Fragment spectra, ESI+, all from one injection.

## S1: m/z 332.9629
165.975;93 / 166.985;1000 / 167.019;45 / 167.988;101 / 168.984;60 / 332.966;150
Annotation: Possibly a dimer of the ion at 166.985. Ranked ion formulas (unconfirmed): C10H6FN2O6S2+ (score 0.67, explains 70%). The first would be C10H5FN2O6S2 as [M+H]+. Observed at 405 s.

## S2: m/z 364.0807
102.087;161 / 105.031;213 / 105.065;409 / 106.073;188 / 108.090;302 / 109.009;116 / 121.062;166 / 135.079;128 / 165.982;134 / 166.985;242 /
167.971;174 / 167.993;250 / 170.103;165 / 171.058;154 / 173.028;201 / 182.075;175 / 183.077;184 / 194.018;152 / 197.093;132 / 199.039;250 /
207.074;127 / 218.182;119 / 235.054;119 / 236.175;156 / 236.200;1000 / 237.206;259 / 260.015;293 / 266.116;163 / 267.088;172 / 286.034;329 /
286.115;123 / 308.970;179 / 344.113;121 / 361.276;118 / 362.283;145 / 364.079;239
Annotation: Neutral losses: C6H6 to 286.034. Fragments with one fitting formula: 105.065 C3H9N2O2+. Observed at 410 s.

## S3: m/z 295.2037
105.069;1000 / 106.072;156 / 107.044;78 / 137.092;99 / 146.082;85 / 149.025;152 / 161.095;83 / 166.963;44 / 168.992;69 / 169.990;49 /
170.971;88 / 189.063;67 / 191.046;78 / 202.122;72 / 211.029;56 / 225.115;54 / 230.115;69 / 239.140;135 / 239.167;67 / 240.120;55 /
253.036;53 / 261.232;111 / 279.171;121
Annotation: Neutral losses: C4H8 to 239.140. Fragments with one fitting formula: 146.082 C6H12NO3+. Observed at 418 s.

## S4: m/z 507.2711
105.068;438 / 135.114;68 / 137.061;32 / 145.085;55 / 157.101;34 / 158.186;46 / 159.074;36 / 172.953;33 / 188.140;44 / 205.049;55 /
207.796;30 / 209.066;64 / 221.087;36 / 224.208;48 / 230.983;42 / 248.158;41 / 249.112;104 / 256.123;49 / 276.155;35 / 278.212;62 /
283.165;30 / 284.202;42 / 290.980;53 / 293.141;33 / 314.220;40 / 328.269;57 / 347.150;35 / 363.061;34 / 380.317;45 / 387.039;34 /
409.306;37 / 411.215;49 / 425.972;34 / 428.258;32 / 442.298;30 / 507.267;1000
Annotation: Fragments with one fitting formula: 157.101 C12H13+, 137.061 C8H9O2+. Observed at 424 s.

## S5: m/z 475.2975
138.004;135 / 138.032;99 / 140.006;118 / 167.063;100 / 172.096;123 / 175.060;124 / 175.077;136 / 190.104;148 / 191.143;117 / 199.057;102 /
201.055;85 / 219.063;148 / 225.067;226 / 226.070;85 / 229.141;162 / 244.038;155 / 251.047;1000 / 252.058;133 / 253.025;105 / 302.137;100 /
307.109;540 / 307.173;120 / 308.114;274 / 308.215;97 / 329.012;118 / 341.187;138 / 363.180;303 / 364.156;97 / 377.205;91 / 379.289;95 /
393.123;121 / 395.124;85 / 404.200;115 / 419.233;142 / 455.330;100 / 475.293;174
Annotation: Best ion formula, uncertain: C28H44O4P+. Observed at 430 s.

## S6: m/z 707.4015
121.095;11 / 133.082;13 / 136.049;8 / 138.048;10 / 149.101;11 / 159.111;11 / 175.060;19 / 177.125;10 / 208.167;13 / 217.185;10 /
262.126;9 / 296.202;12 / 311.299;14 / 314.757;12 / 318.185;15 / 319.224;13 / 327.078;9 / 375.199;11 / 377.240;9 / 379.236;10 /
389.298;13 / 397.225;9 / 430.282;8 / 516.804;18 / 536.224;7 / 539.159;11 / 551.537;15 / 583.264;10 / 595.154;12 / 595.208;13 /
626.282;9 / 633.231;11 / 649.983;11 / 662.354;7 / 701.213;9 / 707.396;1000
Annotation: Best ion formula, uncertain: C36H60NaO12+. Another ion of the same compound would help confirm this. Observed at 434 s.

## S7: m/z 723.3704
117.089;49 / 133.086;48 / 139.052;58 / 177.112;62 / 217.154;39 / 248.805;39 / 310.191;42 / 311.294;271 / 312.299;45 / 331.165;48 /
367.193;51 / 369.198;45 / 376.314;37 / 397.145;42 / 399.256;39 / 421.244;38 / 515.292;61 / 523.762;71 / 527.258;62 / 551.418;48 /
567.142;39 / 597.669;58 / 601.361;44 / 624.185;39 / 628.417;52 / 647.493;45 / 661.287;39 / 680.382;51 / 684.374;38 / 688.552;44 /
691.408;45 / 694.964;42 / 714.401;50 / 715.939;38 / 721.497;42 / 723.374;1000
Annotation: Best ion formula, uncertain: C36H60KO12+. Another ion of the same compound would help confirm this. Observed at 437 s.

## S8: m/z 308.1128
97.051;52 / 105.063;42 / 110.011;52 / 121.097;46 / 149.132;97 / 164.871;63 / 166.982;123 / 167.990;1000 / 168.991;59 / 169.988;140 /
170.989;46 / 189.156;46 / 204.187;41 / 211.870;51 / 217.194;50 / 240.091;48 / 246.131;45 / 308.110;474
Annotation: Likely metal adduct ion. Observed at 443 s.

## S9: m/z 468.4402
102.092;124 C5H12NO+ / 103.053;61 C8H7+ / 104.992;72 / 105.068;817 / 106.066;61 C7H8N+ / 109.102;53 C8H13+ / 123.117;89 C9H15+ / 128.103;53 / 134.016;55 / 167.991;125 /
173.134;55 / 184.181;59 / 185.173;53 / 190.123;54 / 197.092;75 / 207.075;52 / 209.096;79 / 219.166;58 / 223.112;76 / 253.199;98 /
287.144;57 / 310.313;126 C20H40NO+ / 311.297;858 C20H39O2+ / 312.303;63 / 312.325;61 C20H42NO+ / 328.326;203 / 329.332;65 / 364.033;79 / 364.082;539 / 366.080;86 /
368.353;1000 C23H46NO2+ / 369.359;140 / 390.096;71 / 412.383;54 / 413.385;57 / 468.439;406 precursor
Annotation: Best ion formula, uncertain: C29H58NO3+. Observed at 443 s.

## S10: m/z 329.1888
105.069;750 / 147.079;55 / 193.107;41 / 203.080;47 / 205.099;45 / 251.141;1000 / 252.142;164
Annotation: Ranked ion formulas (unconfirmed): C16H29N2O3S+ (score 0.26, explains 73%). Neutral losses: C6H6 to 251.141. Observed at 448 s.

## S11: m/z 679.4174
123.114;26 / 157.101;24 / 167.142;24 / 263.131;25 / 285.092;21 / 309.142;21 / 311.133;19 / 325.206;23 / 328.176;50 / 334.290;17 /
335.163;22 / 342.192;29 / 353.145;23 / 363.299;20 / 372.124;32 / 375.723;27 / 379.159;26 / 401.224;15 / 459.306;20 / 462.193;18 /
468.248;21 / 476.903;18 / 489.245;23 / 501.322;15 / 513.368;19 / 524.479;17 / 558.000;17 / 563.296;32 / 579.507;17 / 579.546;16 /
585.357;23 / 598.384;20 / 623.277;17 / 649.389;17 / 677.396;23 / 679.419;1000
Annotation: The ion is C39H60NaO8+. Another ion of the same compound would help confirm this. Observed at 450 s.

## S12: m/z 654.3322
147.112;55 / 337.026;140 / 393.091;178 C18H21NO5P2+• / 394.091;87 / 469.122;56 / 525.180;259 C25H35O8P2+ / 526.186;59 / 581.240;1000 C29H43O8P2+ / 582.248;304 C29H44O8P2+• / 583.242;80 /
637.302;524 C33H51O8P2+ / 638.312;143 C33H52O8P2+•
Annotation: Best ion formula, uncertain: C33H54NO8P2+. The call may need more than this one scan. Observed at 457 s.
Structure candidates for C33H50O8P2 [M+NH4]+, most likely first: CC(C)(C)c1ccc(OP2(=O)OCC3(CO2)COP(=O)(Oc2ccc(C(C)(C)C)cc2C(C)(C)C)OC3)c(C(C)(C)C)c1 (25%); something else (75%)

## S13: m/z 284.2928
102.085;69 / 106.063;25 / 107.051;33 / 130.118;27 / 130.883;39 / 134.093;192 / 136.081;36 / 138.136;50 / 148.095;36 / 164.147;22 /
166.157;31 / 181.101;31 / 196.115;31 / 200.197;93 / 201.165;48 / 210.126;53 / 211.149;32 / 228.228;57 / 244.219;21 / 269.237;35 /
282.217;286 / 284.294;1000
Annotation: Best ion formula, uncertain: C18H38NO+. This scan alone may not settle the call. Observed at 459 s.

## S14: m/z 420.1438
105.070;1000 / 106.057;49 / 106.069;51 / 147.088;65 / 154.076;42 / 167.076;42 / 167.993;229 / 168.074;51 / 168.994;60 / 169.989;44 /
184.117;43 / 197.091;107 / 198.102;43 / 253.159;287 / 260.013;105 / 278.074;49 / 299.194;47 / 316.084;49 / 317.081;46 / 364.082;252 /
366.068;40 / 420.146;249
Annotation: Ranked ion formulas (unconfirmed): C16H26N3O8S+ (score 0.09, explains 90%). Neutral losses: C4H8 to 364.082. Fragments with one fitting formula: 105.070 C8H9+. Observed at 465 s.

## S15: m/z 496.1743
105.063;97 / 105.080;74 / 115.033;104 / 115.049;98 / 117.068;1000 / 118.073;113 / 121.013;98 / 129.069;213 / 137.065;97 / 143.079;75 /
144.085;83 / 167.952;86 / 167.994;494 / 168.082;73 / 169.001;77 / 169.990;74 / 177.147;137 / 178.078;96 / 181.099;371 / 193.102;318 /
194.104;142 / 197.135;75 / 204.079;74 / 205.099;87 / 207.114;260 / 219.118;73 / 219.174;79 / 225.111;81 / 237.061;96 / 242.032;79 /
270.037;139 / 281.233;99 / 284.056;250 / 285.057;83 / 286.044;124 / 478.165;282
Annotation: Neutral losses: H2O to 478.165. Fragments with one fitting formula: 115.049 C4H7N2O2+. Observed at 469 s.

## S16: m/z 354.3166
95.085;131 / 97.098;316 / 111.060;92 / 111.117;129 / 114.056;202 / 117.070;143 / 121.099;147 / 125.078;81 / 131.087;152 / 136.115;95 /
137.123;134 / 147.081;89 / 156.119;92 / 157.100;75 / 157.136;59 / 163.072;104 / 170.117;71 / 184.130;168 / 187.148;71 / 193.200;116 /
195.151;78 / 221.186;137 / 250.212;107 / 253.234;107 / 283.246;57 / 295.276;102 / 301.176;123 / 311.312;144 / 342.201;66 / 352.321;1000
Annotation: Neutral losses: HNCO to 311.312. Fragments with one fitting formula: 117.070 C9H9+, 111.117 C8H15+. Observed at 474 s.

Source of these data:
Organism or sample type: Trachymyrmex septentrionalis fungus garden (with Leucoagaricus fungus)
Acquired on: maXis
Material: fungus garden
Latitude and longitude as deposited: 34.41 N, 78.98 W
Setting: North Carolina (colony collection site)
Health: healthy
Extract: dichloromethane-methanol 2:1
Method: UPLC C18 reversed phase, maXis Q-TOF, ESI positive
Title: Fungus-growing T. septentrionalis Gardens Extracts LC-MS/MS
